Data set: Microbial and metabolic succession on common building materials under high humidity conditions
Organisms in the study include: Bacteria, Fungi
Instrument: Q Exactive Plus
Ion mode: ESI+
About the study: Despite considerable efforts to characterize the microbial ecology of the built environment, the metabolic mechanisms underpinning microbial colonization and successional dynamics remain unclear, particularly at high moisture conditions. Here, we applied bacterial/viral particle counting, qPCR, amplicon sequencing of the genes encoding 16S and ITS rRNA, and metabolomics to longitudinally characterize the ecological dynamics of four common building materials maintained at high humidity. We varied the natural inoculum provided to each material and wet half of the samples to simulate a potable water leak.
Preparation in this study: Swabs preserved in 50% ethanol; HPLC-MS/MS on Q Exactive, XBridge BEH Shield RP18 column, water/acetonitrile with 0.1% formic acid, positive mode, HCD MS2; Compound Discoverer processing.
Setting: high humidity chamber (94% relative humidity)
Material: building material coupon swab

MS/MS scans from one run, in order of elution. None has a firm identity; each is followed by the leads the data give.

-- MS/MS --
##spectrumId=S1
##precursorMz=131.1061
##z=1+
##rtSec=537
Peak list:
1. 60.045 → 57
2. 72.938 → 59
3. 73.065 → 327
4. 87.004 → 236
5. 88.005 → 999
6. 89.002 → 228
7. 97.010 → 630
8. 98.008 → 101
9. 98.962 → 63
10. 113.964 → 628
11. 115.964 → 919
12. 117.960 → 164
Likely formula C7H14O2 ([M+H]+, ion C7H15O2+). Much of the strong signal is not assigned to this ion.

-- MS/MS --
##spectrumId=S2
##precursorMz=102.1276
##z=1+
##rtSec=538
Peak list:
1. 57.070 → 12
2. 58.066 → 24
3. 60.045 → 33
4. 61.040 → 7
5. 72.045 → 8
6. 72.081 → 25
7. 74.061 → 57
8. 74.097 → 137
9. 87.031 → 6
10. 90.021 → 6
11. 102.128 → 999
[M+H]+ of C6H15N, probably Triethylamine, CCN(CC)CC. Likely class: Organonitrogen compounds.
Annotated peaks: 57.070 C4H9+ loss of C2H7N | 58.066 C3H8N+ loss of C3H8 | 72.081 C4H10N+ loss of C2H6 | 74.097 C4H12N+ loss of C2H4 | 102.128 C6H16N+ precursor
Chance of each structure for C6H15N [M+H]+: Triethylamine, CCN(CC)CC 0.80 | none of these 0.20

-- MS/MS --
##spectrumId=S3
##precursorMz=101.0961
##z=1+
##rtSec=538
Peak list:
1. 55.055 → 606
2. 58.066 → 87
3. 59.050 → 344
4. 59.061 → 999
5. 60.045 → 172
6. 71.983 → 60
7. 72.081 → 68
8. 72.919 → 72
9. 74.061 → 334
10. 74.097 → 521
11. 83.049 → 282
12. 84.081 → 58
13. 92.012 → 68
Likely formula C6H12O ([M+H]+, ion C6H13O+).

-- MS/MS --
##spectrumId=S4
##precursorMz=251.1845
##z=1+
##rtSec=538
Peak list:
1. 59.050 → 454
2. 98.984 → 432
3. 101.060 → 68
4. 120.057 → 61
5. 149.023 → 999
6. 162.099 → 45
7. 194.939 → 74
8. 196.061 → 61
Tentative composition C12H27O5+. This spectrum alone may not be enough to confirm it. Much of the strong signal is not assigned to this ion.

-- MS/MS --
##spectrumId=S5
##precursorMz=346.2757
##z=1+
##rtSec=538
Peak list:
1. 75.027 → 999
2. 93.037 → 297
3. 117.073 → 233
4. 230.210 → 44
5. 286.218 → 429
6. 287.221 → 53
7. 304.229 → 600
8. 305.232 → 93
Formula candidates: C19H40NO2S+, score 0.18. Mass differences fit C3H6 to 304.229.

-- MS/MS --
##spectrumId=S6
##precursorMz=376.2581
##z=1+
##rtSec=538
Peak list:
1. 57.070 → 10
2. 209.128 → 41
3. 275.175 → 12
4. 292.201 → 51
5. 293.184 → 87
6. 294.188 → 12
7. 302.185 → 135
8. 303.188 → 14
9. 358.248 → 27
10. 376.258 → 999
[M+H]+ of C21H33N3O3, probably CC(C)(C)C(=O)Nc1cc(NC(=O)C(C)(C)C)cc(NC(=O)C(C)(C)C)c1.
Annotated peaks: 57.070 C4H9+ (*C(C)(C)C) | 209.128 C11H17N2O2+ | 275.175 C16H23N2O2+ (*c1cc(NC(=O)C(C)(C)C)cc(NC(=O)C(C)(C)C)c1) | 292.201 C16H26N3O2+ (*Nc1cc(NC(=O)C(C)(C)C)cc(NC(=O)C(C)(C)C)c1) | 293.184 C16H25N2O3+ loss of C5H9N | 302.185 C17H24N3O2+ loss of C4H10O | 358.248 C21H32N3O2+ loss of H2O | 376.258 C21H34N3O3+ precursor
Chance of each structure for C21H33N3O3 [M+H]+: CC(C)(C)C(=O)Nc1cc(NC(=O)C(C)(C)C)cc(NC(=O)C(C)(C)C)c1 0.76 | none of these 0.24

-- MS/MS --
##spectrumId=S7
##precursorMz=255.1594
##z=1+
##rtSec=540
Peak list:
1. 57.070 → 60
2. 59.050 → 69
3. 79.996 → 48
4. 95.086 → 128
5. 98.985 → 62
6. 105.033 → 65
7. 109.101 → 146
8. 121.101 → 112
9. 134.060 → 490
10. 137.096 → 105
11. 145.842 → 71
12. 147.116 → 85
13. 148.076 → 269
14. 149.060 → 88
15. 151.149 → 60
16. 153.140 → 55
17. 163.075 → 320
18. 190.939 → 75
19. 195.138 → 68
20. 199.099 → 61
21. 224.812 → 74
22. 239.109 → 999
Ion formula C14H23O4+; adduct and structure open. This scan alone may not settle the call. Much of the strong signal is not assigned to this ion.

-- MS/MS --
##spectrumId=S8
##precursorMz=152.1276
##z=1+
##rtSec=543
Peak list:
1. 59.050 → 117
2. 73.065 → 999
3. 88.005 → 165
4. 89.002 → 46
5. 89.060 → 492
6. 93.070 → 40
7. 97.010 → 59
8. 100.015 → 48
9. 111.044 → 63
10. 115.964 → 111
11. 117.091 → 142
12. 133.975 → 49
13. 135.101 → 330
Tentatively 2-(2-Ethoxyethoxy)ethanol, CCOCCOCCO (C6H14O3, [M+NH4]+).
Annotated peaks: 59.050 C3H7O+ loss of C3H11NO2 | 73.065 C4H9O+ loss of C2H9NO2 | 89.060 C4H9O2+ loss of C2H9NO | 117.091 C6H13O2+ loss of H2O + NH3 | 135.101 C6H15O3+ loss of NH3
Chance of each structure for C6H14O3 [M+NH4]+: 2-(2-Ethoxyethoxy)ethanol, CCOCCOCCO 0.65 | none of these 0.35

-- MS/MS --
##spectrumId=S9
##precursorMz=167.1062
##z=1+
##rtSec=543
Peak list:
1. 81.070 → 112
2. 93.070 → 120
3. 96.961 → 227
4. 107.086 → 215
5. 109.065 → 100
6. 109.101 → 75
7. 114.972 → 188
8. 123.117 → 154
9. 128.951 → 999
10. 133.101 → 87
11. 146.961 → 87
Likely formula C10H14O2 ([M+H]+, ion C10H15O2+). Much of the strong signal is not assigned to this ion.

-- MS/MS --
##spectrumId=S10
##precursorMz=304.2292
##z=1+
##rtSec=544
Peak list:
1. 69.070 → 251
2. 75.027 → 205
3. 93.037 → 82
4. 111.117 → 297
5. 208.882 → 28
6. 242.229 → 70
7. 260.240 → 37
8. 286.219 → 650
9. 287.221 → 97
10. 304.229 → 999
Formula candidates: C16H34NO2S+, score 0.54. If right, neutral C16H33NO2S, [M+H]+. Under C16H34NO2S+: fragment formulas: 286.219 C16H32NOS+, 260.240 C15H34NS+, 111.117 C8H15+, 93.037 C3H9OS+, 75.027 C3H7S+, 69.070 C5H9+. Mass differences fit H2O to 286.219.

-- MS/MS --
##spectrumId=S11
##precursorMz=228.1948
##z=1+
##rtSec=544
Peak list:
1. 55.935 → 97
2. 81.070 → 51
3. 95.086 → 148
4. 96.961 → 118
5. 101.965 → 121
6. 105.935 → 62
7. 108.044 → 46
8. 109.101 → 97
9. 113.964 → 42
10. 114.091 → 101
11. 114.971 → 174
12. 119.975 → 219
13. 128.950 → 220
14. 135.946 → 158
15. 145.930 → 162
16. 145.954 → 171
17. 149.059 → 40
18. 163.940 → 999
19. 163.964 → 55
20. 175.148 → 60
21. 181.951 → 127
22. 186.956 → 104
Ion formula C13H26NO2+; adduct and structure open. Much of the strong signal is not assigned to this ion.

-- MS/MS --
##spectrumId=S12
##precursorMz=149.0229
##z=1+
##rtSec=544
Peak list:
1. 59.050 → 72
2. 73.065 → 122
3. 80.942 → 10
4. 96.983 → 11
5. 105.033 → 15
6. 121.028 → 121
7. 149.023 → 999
Tentative composition C8H5O3+. This scan alone may not settle the call.

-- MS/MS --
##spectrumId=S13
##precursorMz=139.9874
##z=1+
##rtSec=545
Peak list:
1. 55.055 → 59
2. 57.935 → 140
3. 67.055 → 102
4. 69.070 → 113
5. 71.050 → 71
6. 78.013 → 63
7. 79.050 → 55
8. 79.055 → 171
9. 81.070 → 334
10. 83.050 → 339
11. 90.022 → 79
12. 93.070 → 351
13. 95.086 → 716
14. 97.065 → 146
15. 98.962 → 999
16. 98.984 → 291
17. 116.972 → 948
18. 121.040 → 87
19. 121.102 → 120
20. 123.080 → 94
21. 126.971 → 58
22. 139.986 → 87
Not annotated.

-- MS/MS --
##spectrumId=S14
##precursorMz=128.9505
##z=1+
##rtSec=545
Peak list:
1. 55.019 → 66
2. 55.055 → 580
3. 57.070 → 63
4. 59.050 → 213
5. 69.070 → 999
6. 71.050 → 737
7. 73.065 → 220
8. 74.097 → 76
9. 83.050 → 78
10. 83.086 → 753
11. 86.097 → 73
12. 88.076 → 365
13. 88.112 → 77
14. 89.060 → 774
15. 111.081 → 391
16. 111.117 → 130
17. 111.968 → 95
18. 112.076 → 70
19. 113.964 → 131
Unknown.

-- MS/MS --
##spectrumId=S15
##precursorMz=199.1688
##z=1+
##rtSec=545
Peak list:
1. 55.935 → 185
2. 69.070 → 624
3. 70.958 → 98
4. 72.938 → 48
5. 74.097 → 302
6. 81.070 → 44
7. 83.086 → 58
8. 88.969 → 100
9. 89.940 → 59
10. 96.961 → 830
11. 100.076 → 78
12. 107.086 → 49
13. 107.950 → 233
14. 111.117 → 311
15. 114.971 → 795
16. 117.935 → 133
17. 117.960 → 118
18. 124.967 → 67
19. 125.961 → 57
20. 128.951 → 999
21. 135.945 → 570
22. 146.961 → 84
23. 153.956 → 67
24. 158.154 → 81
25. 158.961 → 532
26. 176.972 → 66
Likely formula C12H22O2 ([M+H]+, ion C12H23O2+). Much of the strong signal is not assigned to this ion.

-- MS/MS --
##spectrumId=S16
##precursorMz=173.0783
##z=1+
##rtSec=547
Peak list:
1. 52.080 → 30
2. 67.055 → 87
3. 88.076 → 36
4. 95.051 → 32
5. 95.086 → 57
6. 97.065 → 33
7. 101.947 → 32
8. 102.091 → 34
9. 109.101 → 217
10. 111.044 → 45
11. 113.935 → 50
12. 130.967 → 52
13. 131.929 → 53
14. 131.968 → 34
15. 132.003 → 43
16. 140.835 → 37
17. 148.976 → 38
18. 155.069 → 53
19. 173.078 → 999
Tentative composition C6H14NaO4+. This scan alone may not settle the call.
